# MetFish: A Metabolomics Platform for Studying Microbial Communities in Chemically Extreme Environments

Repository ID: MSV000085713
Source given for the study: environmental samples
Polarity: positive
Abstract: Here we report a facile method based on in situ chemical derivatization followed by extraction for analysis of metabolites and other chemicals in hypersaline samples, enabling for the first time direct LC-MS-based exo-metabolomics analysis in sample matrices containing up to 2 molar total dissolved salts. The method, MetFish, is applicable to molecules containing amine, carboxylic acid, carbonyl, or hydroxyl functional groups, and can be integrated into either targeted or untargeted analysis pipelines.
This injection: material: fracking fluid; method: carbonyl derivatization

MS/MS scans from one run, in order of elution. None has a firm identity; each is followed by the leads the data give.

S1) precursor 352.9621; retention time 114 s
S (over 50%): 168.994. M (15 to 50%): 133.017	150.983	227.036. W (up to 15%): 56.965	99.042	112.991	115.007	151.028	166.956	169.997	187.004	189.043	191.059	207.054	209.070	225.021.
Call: Probably not a sample metabolite as such: calcium adduct ion, CaC7H9N2O10S+. (p = 0.51)

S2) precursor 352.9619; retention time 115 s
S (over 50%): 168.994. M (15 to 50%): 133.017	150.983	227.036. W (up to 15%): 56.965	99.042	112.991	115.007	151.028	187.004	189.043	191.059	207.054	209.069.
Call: Probably not a sample metabolite as such: calcium adduct ion, CaC7H9N2O10S+. (p = 0.51)

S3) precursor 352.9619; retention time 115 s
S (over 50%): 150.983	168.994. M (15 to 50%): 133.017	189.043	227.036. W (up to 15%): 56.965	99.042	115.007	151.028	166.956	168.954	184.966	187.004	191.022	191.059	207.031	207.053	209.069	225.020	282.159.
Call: Probably not a sample metabolite as such: calcium adduct ion, CaC7H9N2O10S+. (p = 0.51)

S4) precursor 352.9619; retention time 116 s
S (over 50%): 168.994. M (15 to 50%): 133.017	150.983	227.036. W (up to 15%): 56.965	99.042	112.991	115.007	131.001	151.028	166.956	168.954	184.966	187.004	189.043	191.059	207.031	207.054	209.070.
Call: Probably not a sample metabolite as such: calcium adduct ion, CaC7H9N2O10S+. (p = 0.51)

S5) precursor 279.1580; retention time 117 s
S (over 50%): 149.023 [C8H5O3+]. M (15 to 50%): 57.071 [C4H9+]	115.958. W (up to 15%): 56.965	74.931	97.992	117.955	131.930	133.017	133.927	133.968	135.926	135.965	149.940	150.027	150.983	151.937	151.978	168.994	170.991.
Call: C16H23O4+; most likely C16H22O4 as [M+H]+. No structure assigned. (p = 0.90).
Ranked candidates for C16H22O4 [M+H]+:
- Dibutyl phthalate, CCCCOC(=O)c1ccccc1C(=O)OCCCC, p=0.09
- Diisobutyl phthalate, CC(C)COC(=O)c1ccccc1C(=O)OCC(C)C, p=0.08
- something else, p=0.83

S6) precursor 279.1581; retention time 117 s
S (over 50%): 149.023 [C8H5O3+]. M (15 to 50%): 57.071 [C4H9+]	115.958. W (up to 15%): 56.966	74.931	97.992	117.955	131.930	133.017	133.927	133.968	135.965	149.940	150.027	151.938	151.978	168.994.
Call: C16H23O4+; most likely C16H22O4 as [M+H]+. No structure assigned. (p = 0.90).
Ranked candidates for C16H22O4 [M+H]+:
- Dibutyl phthalate, CCCCOC(=O)c1ccccc1C(=O)OCCCC, p=0.09
- Diisobutyl phthalate, CC(C)COC(=O)c1ccccc1C(=O)OCC(C)C, p=0.08
- 2-Methyl butyl propyl phthalate, CCCOC(=O)c1ccccc1C(=O)OCC(C)CC, p=0.03
- something else, p=0.80

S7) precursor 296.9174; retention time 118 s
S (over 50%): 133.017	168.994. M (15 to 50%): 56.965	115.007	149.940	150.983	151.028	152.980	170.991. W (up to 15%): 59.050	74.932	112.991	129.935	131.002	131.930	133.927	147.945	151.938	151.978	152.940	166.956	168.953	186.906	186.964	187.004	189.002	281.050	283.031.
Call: Probably not a sample metabolite as such: calcium adduct ion, CaC5H4NO9Cl+. (p = 0.55)

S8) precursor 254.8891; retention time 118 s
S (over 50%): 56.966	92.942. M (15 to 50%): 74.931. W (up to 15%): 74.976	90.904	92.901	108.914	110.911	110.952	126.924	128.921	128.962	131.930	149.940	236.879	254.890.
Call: Likely inorganic or metal-containing ion. (p = 0.80)

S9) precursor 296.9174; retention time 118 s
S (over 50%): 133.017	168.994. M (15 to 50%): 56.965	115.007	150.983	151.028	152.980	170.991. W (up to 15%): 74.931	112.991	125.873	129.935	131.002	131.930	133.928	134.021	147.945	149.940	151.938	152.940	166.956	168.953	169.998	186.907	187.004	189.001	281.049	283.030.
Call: Probably not a sample metabolite as such: calcium adduct ion, CaC5H4NO9Cl+. (p = 0.55)

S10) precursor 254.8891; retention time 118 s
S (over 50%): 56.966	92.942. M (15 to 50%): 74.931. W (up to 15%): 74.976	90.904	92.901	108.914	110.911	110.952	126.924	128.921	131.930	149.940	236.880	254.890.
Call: Likely inorganic or metal-containing ion. (p = 0.80)

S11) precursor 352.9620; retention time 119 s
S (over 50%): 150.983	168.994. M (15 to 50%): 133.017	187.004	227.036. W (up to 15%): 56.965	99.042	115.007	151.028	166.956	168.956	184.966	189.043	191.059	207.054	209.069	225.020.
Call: Probably not a sample metabolite as such: calcium adduct ion, CaC7H9N2O10S+. (p = 0.51)

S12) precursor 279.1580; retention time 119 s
S (over 50%): 149.023 [C8H5O3+]. M (15 to 50%): 115.958	133.968. W (up to 15%): 56.966	57.071 [C4H9+]	74.931	97.992	117.955	131.930	133.017	133.927	135.965	149.940	150.027	150.983	151.028	151.937	151.978	152.940	153.016	153.975	168.994	170.991.
Call: C16H23O4+; most likely C16H22O4 as [M+H]+. No structure assigned. (p = 0.90).
Ranked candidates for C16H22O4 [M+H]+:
- Dibutyl phthalate, CCCCOC(=O)c1ccccc1C(=O)OCCCC, p=0.06
- Diisobutyl phthalate, CC(C)COC(=O)c1ccccc1C(=O)OCC(C)C, p=0.04
- something else, p=0.90

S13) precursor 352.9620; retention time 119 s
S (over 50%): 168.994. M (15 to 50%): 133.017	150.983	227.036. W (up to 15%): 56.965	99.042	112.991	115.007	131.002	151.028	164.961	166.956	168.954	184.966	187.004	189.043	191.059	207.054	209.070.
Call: Probably not a sample metabolite as such: calcium adduct ion, CaC7H9N2O10S+. (p = 0.51)

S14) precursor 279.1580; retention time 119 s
S (over 50%): 149.023 [C8H5O3+]. M (15 to 50%): 115.958. W (up to 15%): 56.965	57.071 [C4H9+]	74.931	97.992	117.955	131.930	133.017	133.927	133.968	135.965	149.940	150.027	151.938	151.978	168.994.
Call: C16H23O4+; most likely C16H22O4 as [M+H]+. No structure assigned. (p = 0.90).
Ranked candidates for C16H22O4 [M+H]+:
- Dibutyl phthalate, CCCCOC(=O)c1ccccc1C(=O)OCCCC, p=0.09
- Diisobutyl phthalate, CC(C)COC(=O)c1ccccc1C(=O)OCC(C)C, p=0.07
- something else, p=0.84

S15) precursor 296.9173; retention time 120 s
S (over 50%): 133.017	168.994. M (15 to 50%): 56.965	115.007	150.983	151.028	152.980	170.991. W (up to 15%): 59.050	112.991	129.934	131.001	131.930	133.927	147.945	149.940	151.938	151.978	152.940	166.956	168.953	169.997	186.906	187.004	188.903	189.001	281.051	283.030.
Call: Probably not a sample metabolite as such: calcium adduct ion, CaC5H4NO9Cl+. (p = 0.55)

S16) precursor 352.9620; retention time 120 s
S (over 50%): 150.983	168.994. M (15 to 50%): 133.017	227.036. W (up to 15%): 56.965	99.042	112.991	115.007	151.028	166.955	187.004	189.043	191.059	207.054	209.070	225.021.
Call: Probably not a sample metabolite as such: calcium adduct ion, CaC7H9N2O10S+. (p = 0.51)

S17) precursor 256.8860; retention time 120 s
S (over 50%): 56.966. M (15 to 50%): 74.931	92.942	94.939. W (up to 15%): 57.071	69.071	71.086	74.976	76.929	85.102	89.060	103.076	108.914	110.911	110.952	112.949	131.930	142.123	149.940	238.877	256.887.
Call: Likely inorganic or metal-containing ion. (p = 0.80)

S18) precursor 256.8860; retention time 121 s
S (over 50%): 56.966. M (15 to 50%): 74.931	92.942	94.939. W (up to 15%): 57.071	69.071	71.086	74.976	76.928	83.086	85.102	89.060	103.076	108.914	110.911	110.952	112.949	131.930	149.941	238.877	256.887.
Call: Likely inorganic or metal-containing ion. (p = 0.80)

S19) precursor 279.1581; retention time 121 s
S (over 50%): 149.023 [C8H5O3+]. M (15 to 50%): 57.071 [C4H9+]	115.958. W (up to 15%): 56.965	74.931	97.992	117.955	131.930	133.017	133.927	133.968	135.926	135.965	149.940	150.027	150.983	151.938	151.978	168.994	170.991.
Call: C16H23O4+; most likely C16H22O4 as [M+H]+. No structure assigned. (p = 0.90).
Ranked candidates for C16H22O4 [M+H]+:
- Dibutyl phthalate, CCCCOC(=O)c1ccccc1C(=O)OCCCC, p=0.08
- Diisobutyl phthalate, CC(C)COC(=O)c1ccccc1C(=O)OCC(C)C, p=0.06
- something else, p=0.86
